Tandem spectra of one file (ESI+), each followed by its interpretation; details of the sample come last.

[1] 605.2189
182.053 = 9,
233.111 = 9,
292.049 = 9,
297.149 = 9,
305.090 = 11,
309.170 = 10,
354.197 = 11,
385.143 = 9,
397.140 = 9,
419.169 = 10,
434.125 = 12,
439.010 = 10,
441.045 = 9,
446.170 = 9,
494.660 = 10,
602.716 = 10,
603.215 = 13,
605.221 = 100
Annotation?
Tentative composition C28H38NaO13+. This scan alone may not settle the call. RT 2.7 min.

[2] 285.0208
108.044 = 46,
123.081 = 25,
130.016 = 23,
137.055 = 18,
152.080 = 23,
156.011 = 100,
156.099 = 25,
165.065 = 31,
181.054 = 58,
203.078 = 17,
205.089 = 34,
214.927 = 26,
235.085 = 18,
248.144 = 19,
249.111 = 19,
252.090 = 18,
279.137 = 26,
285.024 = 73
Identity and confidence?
[M+H]+ of C10H9ClN4O2S: Sulfachloropyridazine, Nc1ccc(S(=O)(=O)Nc2ccc(Cl)nn2)cc1, or an isomer much like it. RT 2.8 min.

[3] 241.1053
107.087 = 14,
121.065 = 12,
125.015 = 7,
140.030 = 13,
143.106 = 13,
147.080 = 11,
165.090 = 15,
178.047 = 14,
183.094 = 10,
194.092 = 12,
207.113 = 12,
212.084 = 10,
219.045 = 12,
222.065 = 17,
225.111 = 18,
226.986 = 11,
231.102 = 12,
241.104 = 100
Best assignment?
Tentative composition C10H18NaO5+. Another ion of the same compound would help confirm this. RT 2.9 min.

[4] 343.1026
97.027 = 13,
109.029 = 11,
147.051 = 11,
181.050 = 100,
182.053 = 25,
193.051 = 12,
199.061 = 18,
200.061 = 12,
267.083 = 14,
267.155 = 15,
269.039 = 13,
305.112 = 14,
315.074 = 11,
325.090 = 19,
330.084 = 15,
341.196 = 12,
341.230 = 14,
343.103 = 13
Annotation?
Tentative composition C15H19O9+. RT 2.9 min.

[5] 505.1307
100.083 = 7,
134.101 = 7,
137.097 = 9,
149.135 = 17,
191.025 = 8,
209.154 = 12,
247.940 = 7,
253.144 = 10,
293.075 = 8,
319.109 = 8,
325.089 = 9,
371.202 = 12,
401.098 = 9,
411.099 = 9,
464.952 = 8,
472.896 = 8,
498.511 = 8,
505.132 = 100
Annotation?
Ion formula C22H26NaO12+; adduct and structure open. Another ion of the same compound would help confirm this. RT 2.9 min.

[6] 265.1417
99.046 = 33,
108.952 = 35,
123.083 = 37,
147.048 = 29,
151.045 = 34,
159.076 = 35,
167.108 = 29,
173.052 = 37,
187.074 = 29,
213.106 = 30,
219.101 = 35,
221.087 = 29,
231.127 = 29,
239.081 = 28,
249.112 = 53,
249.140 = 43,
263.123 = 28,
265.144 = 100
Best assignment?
Tentative composition C13H22NaO4+. Another ion of the same compound would help confirm this. Some main peaks are unassigned, so the spectrum may be mixed. RT 2.9 min.

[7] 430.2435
115.038 = 9 <C5H7O3+>,
159.067 = 13 <C7H11O4+>,
160.070 = 9,
172.076 = 9 <C11H10NO+>,
176.090 = 11 <C7H14NO4+>,
181.046 = 9,
216.122 = 100 <C10H18NO4+>,
217.126 = 33,
242.136 = 18,
291.104 = 13,
298.205 = 13 <C16H28NO4+ (C5H8O4 lost)>,
366.864 = 11,
393.232 = 9,
405.072 = 11,
410.171 = 11,
427.124 = 10,
428.269 = 10,
430.243 = 91 <C21H36NO8+ precursor>
Annotation?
Tentatively COC(=O)CCC(=O)OCCN1C(C)(C)CC(OC(=O)CCC(=O)OC)CC1(C)C (C21H35NO8, [M+H]+). This scan alone may not settle the call. RT 3.0 min.
Ranked candidates for C21H35NO8 [M+H]+: COC(=O)CCC(=O)OCCN1C(C)(C)CC(OC(=O)CCC(=O)OC)CC1(C)C: 0.61; none of these: 0.39

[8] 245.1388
97.103 = 24 <C7H13+ (C5H8O5 lost)>,
107.087 = 9 <C8H11+ (C4H10O5 lost)>,
125.097 = 25 <C8H13O+ (C4H8O4 lost)>,
133.100 = 5 <C10H13+ (C2H8O5 lost)>,
153.090 = 8 <C9H13O2+ (C3H8O3 lost)>,
171.103 = 8 <C9H15O3+ (C3H6O2 lost)>,
179.061 = 8,
184.114 = 8,
189.112 = 38 <C9H17O4+ (C3H4O lost)>,
190.112 = 5,
191.110 = 7,
209.119 = 7 <C12H17O3+ (2 H2O lost)>,
214.084 = 8,
227.057 = 6,
227.127 = 17 <C12H19O4+ (H2O lost)>,
228.128 = 15,
229.739 = 3,
245.140 = 100 <C12H21O5+ precursor>
What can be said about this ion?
Ion formula C12H21O5+; adduct and structure open. RT 3.0 min.

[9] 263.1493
97.072 = 7,
97.119 = 7,
107.082 = 7,
113.058 = 9 <C6H9O2+ (C6H14O4 lost)>,
125.095 = 11 <C8H13O+ (C4H10O5 lost)>,
135.086 = 7,
144.107 = 8,
153.091 = 9 <C9H13O2+ (C3H10O4 lost)>,
171.107 = 14,
172.107 = 13,
189.113 = 43 <C9H17O4+ (C3H6O2 lost)>,
191.116 = 6,
210.148 = 6,
227.128 = 100 <C12H19O4+ (2 H2O lost)>,
228.129 = 11,
245.057 = 7,
245.141 = 87 <C12H21O5+ (H2O lost)>,
246.141 = 19
Best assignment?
Tentative composition C12H23O6+. This scan alone may not settle the call. RT 3.0 min.

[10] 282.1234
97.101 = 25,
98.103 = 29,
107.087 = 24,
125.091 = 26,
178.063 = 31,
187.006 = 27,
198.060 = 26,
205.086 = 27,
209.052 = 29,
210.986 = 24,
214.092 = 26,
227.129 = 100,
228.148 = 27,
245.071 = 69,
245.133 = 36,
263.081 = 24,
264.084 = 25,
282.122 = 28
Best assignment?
Small ions: 107.087 C8H11+, 97.101 C7H13+. No formula scored well. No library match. RT 3.0 min.

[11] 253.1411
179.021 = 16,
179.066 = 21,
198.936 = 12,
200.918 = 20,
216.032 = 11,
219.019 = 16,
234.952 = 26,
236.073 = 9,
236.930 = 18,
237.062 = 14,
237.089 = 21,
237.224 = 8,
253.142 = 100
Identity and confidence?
Tentative composition C12H22NaO4+. This scan alone may not settle the call. RT 3.1 min.

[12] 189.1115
83.086 = 3 <C6H11+ (C3H6O4 lost)>,
97.102 = 9 <C7H13+ (C2H4O4 lost)>,
107.091 = 4,
125.096 = 18 <C8H13O+ (CH2O2 + H2O lost)>,
126.036 = 3,
126.101 = 3,
135.075 = 4,
143.102 = 3,
143.997 = 4,
152.943 = 2,
153.088 = 5,
160.913 = 3,
170.060 = 3,
170.892 = 2,
171.102 = 18 <C9H15O3+ (H2O lost)>,
172.104 = 3,
183.228 = 3,
189.112 = 100 <C9H17O4+ precursor>
Best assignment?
Tentatively Azelaic acid, O=C(O)CCCCCCCC(=O)O (C9H16O4, [M+H]+). RT 3.1 min.
Ranked candidates for C9H16O4 [M+H]+: Azelaic acid, O=C(O)CCCCCCCC(=O)O: 0.66; none of these: 0.34

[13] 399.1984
110.075 = 7,
140.069 = 9,
167.069 = 8,
211.093 = 100 <C9H16NaO4+ (C9H16O4 lost)>,
211.165 = 7 <C11H24NaO2+ (C7H8O6 lost)>,
212.100 = 20,
218.044 = 8,
225.075 = 7 <C9H14NaO5+ (C9H18O3 lost)>,
245.065 = 8,
249.095 = 7,
263.055 = 7,
265.168 = 7,
271.156 = 7 <C14H23O5+ (C4H9NaO3 lost)>,
283.033 = 7,
374.215 = 7,
383.826 = 7,
397.209 = 13,
399.195 = 15 <C18H32NaO8+ precursor>
What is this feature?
Tentatively Azelaic acid, O=C(O)CCCCCCCC(=O)O (C9H16O4, [2M+Na]+). Another ion of the same compound would help confirm this. RT 3.1 min.

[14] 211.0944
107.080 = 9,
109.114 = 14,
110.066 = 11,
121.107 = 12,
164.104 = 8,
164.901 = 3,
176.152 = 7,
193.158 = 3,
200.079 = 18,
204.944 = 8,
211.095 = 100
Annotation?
Tentative composition C11H15O4+. This scan alone may not settle the call. RT 3.1 min.

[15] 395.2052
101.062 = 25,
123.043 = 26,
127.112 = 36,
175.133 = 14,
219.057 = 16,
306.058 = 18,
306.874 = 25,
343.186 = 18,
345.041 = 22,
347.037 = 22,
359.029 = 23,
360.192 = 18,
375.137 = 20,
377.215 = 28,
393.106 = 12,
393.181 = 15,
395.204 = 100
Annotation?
Tentative composition C19H32NaO7+. Another ion of the same compound would help confirm this. RT 3.1 min.

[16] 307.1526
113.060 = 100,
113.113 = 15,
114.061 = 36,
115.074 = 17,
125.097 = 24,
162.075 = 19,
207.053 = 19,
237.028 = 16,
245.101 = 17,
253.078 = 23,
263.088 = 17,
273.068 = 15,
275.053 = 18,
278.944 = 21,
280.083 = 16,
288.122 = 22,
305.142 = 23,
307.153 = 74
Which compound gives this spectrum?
Tentative composition C17H23O5+. This scan alone may not settle the call. Some main peaks are unassigned, so the spectrum may be mixed. RT 3.2 min.

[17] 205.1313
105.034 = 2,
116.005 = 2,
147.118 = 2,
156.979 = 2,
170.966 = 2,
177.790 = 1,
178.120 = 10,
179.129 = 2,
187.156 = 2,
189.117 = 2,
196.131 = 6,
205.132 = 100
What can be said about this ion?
Tentative composition C10H18N2NaO+. This scan alone may not settle the call. RT 3.2 min.

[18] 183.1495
85.065 = 5 <C5H9O+ (C5H10N2 lost)>,
93.068 = 3,
97.970 = 5,
100.075 = 16 <C5H10NO+ (C5H9N lost)>,
106.934 = 3,
113.961 = 3,
115.123 = 4 <C6H15N2+ (C4H4O lost)>,
141.961 = 3,
142.047 = 3,
155.066 = 3,
156.139 = 83 <C9H18NO+ (HCN lost)>,
157.112 = 4,
157.143 = 8,
159.967 = 8,
162.010 = 5,
165.062 = 3,
180.027 = 4,
183.150 = 100 <C10H19N2O+ precursor>
What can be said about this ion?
C10H19N2O+; most likely C10H18N2O as [M+H]+. No structure assigned. This scan alone may not settle the call. RT 3.3 min.

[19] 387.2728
121.065 = 5 <C8H9O+>,
149.094 = 6 <C8H14NaO+>,
167.073 = 6,
178.116 = 11,
179.122 = 5,
205.069 = 4 <C7H10N4NaO2+ (C13H26 lost)>,
205.132 = 100,
206.137 = 12,
207.135 = 6 <C11H20NaO2+ (C9H16N4 lost)>,
227.144 = 4,
260.941 = 5,
263.873 = 6,
324.220 = 4,
329.918 = 5,
344.043 = 4,
385.122 = 6,
385.154 = 4,
385.163 = 4
What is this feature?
Tentative composition C20H36N4NaO2+. This scan alone may not settle the call. RT 3.3 min.

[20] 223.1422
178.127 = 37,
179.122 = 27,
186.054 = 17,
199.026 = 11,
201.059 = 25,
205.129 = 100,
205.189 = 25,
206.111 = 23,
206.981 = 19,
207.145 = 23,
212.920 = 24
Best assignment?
Tentative composition C12H19N2O2+. Some main peaks are unassigned, so the spectrum may be mixed. RT 3.3 min.

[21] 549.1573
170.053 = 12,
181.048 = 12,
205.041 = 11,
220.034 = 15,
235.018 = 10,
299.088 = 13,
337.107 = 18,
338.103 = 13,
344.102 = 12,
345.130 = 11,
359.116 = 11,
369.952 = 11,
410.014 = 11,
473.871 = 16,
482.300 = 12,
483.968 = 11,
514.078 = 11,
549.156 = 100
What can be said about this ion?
C24H30NaO13+; most likely C24H30O13 as [M+Na]+. No structure assigned. Another ion of the same compound would help confirm this. RT 3.3 min.

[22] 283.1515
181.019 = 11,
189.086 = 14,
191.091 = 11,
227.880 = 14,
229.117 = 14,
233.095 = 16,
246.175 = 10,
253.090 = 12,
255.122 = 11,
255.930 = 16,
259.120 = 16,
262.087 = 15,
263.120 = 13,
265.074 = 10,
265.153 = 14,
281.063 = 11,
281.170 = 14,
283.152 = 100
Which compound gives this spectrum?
Tentative composition C15H23O5+. This scan alone may not settle the call. Some main peaks are unassigned, so the spectrum may be mixed. RT 3.4 min.

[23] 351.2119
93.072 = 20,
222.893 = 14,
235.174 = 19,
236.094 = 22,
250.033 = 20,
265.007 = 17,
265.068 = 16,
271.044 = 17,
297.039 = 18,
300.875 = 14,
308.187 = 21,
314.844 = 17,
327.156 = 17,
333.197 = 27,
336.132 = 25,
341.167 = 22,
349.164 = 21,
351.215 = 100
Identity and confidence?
Tentative composition C20H31O5+. This scan alone may not settle the call. Some main peaks are unassigned, so the spectrum may be mixed. RT 3.4 min.

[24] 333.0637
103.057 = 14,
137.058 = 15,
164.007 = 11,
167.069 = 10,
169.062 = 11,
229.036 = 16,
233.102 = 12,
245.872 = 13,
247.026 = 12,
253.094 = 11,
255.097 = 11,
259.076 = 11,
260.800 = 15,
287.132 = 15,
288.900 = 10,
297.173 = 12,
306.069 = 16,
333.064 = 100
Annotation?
Ion formula C12H14N4NaO4S+; adduct and structure open. Another ion of the same compound would help confirm this. RT 3.4 min.

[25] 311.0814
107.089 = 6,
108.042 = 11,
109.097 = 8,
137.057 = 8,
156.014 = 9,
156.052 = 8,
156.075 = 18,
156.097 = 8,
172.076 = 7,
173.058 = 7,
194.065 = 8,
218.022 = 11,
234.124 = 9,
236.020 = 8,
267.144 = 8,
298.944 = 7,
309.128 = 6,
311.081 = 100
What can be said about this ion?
Tentative composition C12H15N4O4S+. RT 3.5 min.

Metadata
Mass spectrometer: maXis
Sample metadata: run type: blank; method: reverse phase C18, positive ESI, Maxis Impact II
Project: Lululemon clothes study
Tags: clothes, beauty
